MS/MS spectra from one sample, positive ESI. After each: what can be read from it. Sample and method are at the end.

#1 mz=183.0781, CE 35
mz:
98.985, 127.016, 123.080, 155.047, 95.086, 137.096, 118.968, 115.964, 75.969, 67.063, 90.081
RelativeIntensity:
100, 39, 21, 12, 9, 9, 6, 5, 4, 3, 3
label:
H4O4P+ (loss of C6H12), C2H8O4P+ (loss of C4H8), -, C4H12O4P+ (loss of C2H4), -, -, -, -, -, -, -
Interpretation: Tentatively Triethyl phosphate, CCOP(=O)(OCC)OCC (C6H15O4P, [M+H]+). Likely class: Organic phosphoric acids and derivatives. Retention time: 22.8 min.
Candidates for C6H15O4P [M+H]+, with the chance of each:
- Triethyl phosphate, CCOP(=O)(OCC)OCC: 56%
- not listed: 44%

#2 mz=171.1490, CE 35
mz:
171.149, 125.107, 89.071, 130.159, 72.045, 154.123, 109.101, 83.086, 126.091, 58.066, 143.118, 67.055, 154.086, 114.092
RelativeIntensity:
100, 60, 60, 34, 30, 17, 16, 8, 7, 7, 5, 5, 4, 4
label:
C9H19N2O+ precursor, C7H13N2+ (loss of C2H6O), C3H9N2O+ (loss of C6H10), -, C3H6NO+ (loss of C6H13N), C9H16NO+ (loss of NH3), C8H13+ (loss of CH6N2O), C6H11+ (loss of C3H8N2O), C7H12NO+ (loss of C2H7N), C3H8N+, C7H15N2O+ (loss of C2H4), C5H7+, -, C6H12NO+ (loss of C3H7N)
Interpretation: Ion C9H19N2O+, likely [M+H]+ of C9H18N2O; structure open. Retention time: 23.2 min.

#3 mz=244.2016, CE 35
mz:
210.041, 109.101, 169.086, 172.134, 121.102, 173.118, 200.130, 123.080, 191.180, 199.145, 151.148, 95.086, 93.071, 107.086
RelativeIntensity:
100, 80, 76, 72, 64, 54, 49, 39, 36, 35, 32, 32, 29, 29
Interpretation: Precursor loses C2H7N to 199.145. By mass alone: 93.071 C7H9+. The spectrum may be mixed. Retention time: 23.0 min.

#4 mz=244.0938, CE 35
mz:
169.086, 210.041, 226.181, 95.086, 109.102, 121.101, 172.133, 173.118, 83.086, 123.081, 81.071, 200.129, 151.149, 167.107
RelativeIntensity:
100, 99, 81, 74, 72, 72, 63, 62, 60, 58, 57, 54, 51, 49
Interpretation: By mass alone: 109.102 C8H13+, 95.086 C7H11+, 83.086 C6H11+, 81.071 C6H9+. The spectrum may be mixed. Retention time: 23.0 min.

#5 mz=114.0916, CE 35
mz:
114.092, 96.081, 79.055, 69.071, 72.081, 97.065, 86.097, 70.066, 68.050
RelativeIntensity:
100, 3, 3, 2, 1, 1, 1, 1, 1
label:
C6H12NO+ precursor, C6H10N+ (loss of H2O), C6H7+ (loss of H2O + NH3), C5H9+ (loss of CH3NO), C4H10N+ (loss of C2H2O), C6H9O+ (loss of NH3), C5H12N+ (loss of CO), C4H8N+ (loss of C2H4O), C4H6N+ (loss of C2H6O)
Interpretation: Likely Caprolactam, OC1=NCCCCC1 (C6H11NO, [M+H]+). Retention time: 22.9 min.
Candidates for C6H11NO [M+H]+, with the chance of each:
- Caprolactam, OC1=NCCCCC1: 71%
- not listed: 29%

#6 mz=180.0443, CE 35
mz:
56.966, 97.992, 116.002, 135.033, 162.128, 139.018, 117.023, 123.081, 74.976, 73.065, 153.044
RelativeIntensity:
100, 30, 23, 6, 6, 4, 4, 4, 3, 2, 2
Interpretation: Probably not a sample metabolite as such: calcium adduct ion, CaC6H10N3O+. Retention time: 22.8 min.

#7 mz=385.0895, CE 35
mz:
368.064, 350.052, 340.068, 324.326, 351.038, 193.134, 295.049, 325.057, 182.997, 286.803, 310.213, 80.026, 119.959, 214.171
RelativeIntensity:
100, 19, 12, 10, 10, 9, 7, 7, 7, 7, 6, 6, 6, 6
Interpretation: Formula candidates: C12H21N2O10S+, score 0.43. Precursor loses NH3 to 368.064, H2O + NH3 to 350.052, CH3NO to 340.068. Retention time: 23.1 min.

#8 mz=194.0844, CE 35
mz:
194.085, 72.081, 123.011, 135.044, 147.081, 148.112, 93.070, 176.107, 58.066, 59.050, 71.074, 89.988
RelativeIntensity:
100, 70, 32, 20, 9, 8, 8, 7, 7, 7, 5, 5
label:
C7H16NO3S+ precursor, C4H10N+, C3H7O3S+ (loss of C4H9N), -, -, -, C7H9+, -, C3H8N+, C3H7O+, -, -
Interpretation: Best ion formula, uncertain: C7H16NO3S+. Retention time: 22.9 min.

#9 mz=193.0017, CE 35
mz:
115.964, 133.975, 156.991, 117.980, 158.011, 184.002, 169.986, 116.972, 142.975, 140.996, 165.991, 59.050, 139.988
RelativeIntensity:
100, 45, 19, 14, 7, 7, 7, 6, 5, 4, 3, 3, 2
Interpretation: Likely inorganic or metal-containing ion. Retention time: 23.2 min.

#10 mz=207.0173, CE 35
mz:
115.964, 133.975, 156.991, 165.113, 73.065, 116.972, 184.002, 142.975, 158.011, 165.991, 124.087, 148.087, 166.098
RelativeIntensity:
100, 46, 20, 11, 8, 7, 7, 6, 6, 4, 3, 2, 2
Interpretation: Likely inorganic or metal-containing ion. A better scan would help confirm this. Retention time: 23.2 min.

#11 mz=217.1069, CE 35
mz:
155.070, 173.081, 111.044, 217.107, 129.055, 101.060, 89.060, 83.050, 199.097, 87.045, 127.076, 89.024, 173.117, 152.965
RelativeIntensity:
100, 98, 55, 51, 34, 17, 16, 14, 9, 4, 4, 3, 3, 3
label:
C8H11O3+ (loss of C2H6O2), C8H13O4+ (loss of C2H4O), C6H7O2+, C10H17O5+ precursor, C6H9O3+ (loss of C4H8O2), C5H9O2+, C4H9O2+, C5H7O+, C10H15O4+ (loss of H2O), C4H7O2+, -, -, -, -
Interpretation: Tentatively Lactone G (AA-DEG), O=C1CCCCC(=O)OCCOCCO1 (C10H16O5, [M+H]+). Retention time: 23.1 min.
Candidates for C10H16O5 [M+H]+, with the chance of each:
- Lactone G (AA-DEG), O=C1CCCCC(=O)OCCOCCO1: 62%
- not listed: 38%

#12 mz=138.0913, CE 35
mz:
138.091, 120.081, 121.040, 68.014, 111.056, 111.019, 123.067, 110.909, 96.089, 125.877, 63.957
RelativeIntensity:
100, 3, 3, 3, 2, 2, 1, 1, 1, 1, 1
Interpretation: Precursor loses H2O to 120.081. By mass alone: 68.014 C3H2NO+. Retention time: 23.2 min.

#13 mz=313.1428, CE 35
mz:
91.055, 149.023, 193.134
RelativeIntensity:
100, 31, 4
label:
C7H7+, C8H5O3+, -
Interpretation: [M+H]+ of C19H20O4; probably Benzyl butyl phthalate, CCCCOC(=O)c1ccccc1C(=O)OCc1ccccc1 or a near isomer. Likely class: Benzene and substituted derivatives. Retention time: 22.8 min.
Candidates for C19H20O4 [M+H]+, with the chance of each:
- Benzyl butyl phthalate, CCCCOC(=O)c1ccccc1C(=O)OCc1ccccc1: 86%
- not listed: 14%

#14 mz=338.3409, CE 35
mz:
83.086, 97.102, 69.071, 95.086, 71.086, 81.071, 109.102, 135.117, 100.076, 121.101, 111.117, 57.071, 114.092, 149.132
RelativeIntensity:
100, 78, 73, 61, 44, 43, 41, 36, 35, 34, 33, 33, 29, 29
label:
C6H11+, C7H13+, C5H9+, C7H11+, C5H11+, C6H9+, C8H13+, C10H15+, C5H10NO+, C9H13+, C8H15+, C4H9+, C6H12NO+, C11H17+
Interpretation: Ion C22H44NO+, likely [M+H]+ of C22H43NO; structure open. Likely class: Fatty Acyls. Retention time: 23.2 min.

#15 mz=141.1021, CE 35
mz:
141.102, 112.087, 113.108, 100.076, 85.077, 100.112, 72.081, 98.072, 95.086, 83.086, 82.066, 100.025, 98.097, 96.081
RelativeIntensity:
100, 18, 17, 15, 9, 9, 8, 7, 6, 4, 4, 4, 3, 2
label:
C7H13N2O+ precursor, -, C6H13N2+ (loss of CO), C5H10NO+ (loss of C2H3N), C4H9N2+ (loss of C3H4O), -, C4H10N+ (loss of C3H3NO), -, -, C6H11+ (loss of CH2N2O), C5H8N+ (loss of C2H5NO), -, C6H12N+ (loss of HNCO), C6H10N+ (loss of CH3NO)
Interpretation: The ion is C7H13N2O+. The spectrum may be mixed. Retention time: 23.0 min.
